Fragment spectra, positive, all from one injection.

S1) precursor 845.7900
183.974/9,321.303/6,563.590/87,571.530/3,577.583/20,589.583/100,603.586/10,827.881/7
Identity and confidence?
Best ion formula, uncertain: C55H105O5+. Another ion of the same compound would help confirm this. Some main peaks are unassigned, so the spectrum may be mixed. Retention time: 4319 s.

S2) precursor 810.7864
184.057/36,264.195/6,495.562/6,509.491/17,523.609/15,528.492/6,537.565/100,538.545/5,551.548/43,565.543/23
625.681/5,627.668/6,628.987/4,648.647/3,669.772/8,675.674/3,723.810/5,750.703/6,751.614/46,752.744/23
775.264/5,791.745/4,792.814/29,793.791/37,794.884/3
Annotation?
Best ion formula, uncertain: C51H104NO5+. Retention time: 4321 s.

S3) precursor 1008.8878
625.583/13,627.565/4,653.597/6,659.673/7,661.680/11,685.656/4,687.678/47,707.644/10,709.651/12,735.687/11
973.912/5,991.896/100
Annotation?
Best ion formula, uncertain: C65H118NO6+. This scan alone may not settle the call. Retention time: 4322 s.

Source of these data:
Source: Mus musculus
MS platform: LTQ Orbitrap Velos
Method: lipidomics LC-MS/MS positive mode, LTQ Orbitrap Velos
Material: lung
Time: 4 days
Title: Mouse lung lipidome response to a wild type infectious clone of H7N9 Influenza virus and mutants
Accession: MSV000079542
